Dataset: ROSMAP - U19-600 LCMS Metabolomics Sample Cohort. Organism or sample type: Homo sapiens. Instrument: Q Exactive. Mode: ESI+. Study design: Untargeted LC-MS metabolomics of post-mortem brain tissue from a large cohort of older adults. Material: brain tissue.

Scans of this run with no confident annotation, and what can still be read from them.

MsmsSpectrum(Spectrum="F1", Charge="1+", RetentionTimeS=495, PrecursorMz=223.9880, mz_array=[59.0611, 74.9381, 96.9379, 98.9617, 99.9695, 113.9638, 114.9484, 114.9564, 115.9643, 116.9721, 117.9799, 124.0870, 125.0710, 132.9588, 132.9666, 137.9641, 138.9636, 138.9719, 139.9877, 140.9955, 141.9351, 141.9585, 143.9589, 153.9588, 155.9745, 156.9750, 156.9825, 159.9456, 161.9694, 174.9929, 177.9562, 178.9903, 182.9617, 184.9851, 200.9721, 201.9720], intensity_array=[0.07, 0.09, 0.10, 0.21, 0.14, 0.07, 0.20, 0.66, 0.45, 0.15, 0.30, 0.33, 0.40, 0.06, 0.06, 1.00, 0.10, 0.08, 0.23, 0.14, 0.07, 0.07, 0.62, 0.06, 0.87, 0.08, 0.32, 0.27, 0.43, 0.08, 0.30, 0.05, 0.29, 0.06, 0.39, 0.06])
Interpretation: Likely inorganic or metal-containing ion.

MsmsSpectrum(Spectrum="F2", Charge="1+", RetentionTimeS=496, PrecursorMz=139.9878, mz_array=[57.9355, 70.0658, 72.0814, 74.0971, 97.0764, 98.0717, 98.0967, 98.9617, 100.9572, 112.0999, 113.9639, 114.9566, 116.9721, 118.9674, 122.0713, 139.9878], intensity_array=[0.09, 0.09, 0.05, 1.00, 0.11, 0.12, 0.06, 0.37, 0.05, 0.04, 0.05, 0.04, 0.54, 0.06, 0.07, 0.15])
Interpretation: Likely inorganic or metal-containing ion. A better scan would help confirm this.

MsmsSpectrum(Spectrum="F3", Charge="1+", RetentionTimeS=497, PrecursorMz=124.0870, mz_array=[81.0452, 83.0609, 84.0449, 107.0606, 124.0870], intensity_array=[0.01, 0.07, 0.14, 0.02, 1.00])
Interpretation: The ion is C6H10N3+.

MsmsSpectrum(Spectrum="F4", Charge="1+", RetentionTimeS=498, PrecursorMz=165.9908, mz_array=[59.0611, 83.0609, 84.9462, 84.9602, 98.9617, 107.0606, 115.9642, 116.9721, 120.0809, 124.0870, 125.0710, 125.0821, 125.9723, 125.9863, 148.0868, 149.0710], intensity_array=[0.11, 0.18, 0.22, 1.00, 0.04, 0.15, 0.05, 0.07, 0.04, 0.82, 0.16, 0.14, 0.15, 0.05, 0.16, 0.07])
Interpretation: Likely inorganic or metal-containing ion. A better scan would help confirm this.

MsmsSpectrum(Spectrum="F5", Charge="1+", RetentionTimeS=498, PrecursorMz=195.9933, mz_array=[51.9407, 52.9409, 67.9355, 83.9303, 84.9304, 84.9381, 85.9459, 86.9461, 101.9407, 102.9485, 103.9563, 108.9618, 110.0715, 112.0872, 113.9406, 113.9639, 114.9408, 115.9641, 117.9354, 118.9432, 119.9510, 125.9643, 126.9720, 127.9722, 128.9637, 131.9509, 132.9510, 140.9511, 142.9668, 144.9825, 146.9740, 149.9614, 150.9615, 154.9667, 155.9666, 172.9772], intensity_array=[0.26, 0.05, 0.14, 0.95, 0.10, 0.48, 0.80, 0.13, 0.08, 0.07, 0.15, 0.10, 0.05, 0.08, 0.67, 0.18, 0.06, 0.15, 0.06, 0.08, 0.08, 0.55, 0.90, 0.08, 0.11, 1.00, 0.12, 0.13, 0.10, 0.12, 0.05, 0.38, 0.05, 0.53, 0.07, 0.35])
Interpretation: Likely inorganic or metal-containing ion.

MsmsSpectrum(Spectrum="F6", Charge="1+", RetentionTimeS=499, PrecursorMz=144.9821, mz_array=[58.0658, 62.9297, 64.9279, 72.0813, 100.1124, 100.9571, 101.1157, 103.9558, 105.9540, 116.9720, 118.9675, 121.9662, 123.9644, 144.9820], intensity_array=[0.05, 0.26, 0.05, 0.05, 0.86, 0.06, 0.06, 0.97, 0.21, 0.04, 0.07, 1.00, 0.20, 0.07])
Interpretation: Likely inorganic or metal-containing ion. A better scan would help confirm this.

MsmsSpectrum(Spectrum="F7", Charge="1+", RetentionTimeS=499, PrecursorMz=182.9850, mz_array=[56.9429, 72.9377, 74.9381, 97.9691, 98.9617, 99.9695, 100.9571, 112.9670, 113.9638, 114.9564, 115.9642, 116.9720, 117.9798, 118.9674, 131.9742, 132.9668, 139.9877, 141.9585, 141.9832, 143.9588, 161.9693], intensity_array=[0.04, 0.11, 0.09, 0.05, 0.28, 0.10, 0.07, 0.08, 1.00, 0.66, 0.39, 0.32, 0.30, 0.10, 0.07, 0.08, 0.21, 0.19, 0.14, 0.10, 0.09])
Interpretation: Likely inorganic or metal-containing ion.

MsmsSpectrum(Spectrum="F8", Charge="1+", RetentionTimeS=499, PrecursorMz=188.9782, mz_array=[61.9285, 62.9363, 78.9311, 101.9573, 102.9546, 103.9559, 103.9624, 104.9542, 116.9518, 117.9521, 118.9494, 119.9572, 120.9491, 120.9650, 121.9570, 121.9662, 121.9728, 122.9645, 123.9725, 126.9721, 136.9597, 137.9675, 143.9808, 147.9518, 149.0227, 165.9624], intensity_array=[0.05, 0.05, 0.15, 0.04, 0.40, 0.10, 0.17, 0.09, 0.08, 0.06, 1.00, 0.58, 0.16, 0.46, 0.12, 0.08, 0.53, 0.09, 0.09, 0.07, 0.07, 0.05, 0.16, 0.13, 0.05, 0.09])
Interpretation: Likely inorganic or metal-containing ion.

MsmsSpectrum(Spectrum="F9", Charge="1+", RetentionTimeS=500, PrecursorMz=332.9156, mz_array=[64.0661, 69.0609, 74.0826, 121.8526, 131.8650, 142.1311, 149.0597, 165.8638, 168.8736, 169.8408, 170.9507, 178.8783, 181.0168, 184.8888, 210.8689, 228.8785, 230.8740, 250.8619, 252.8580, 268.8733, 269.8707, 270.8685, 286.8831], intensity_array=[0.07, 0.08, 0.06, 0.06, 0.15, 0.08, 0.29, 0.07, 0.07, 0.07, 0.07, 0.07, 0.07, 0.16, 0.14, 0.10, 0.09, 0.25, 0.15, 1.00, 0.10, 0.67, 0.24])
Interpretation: Likely inorganic or metal-containing ion.

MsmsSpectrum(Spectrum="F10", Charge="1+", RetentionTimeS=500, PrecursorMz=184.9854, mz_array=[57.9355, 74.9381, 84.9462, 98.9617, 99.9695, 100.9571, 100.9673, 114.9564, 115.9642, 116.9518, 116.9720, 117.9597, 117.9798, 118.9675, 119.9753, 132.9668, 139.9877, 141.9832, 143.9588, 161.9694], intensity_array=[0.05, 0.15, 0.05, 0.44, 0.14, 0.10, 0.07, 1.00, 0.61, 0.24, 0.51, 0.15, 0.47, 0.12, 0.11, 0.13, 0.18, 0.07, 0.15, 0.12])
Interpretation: Likely inorganic or metal-containing ion.

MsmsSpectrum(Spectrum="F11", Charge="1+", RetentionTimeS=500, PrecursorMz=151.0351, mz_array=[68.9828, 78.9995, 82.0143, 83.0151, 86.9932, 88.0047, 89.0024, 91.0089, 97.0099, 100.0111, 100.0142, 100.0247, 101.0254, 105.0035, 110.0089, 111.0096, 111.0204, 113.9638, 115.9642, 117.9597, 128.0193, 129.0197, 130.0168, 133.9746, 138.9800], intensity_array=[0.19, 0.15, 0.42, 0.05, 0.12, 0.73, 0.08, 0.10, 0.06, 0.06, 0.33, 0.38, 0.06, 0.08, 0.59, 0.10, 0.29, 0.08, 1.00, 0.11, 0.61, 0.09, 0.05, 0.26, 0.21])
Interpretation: Likely magnesium adduct ion: MgC5H7N2O2+. A better scan would help confirm this.

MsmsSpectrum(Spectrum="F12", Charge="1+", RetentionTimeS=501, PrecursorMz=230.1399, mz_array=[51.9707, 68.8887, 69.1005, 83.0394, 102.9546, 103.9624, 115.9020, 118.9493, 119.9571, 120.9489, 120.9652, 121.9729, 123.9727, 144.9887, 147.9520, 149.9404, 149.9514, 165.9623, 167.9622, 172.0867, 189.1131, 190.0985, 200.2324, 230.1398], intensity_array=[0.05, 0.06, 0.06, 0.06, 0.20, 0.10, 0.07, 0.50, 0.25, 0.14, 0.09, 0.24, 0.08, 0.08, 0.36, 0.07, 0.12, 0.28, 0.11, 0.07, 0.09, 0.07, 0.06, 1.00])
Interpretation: Ion formula probably C12H16N5+. A better scan would help confirm this. Some main peaks are unassigned, so the spectrum may be mixed.

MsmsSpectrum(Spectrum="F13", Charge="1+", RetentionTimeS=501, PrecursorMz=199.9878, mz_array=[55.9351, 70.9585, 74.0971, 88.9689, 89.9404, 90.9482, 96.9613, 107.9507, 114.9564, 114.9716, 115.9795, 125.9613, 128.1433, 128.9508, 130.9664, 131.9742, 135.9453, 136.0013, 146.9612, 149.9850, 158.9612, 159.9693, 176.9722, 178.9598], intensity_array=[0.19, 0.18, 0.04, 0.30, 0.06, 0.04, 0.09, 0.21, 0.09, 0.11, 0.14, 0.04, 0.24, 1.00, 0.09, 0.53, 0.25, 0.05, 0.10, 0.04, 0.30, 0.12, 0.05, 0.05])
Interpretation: Likely inorganic or metal-containing ion.

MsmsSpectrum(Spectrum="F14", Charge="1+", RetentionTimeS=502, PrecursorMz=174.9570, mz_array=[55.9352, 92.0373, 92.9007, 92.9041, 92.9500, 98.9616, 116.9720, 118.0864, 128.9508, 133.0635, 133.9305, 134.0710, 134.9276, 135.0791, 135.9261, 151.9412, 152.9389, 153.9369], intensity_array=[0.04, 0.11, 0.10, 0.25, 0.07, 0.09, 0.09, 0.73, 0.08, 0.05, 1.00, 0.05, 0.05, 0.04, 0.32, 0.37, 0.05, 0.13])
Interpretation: Likely inorganic or metal-containing ion.

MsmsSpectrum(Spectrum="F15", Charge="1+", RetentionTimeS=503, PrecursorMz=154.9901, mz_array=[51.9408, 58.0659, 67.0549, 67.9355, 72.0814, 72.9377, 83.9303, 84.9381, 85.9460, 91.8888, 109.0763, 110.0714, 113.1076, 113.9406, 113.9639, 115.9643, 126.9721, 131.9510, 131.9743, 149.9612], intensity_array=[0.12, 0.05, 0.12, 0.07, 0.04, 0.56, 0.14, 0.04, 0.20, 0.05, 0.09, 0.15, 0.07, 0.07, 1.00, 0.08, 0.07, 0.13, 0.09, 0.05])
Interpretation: Likely inorganic or metal-containing ion.

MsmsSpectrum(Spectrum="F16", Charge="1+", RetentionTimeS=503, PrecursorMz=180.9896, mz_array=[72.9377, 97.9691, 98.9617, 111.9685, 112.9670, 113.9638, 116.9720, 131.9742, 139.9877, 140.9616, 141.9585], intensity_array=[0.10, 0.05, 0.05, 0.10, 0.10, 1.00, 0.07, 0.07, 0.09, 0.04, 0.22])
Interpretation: Likely inorganic or metal-containing ion.
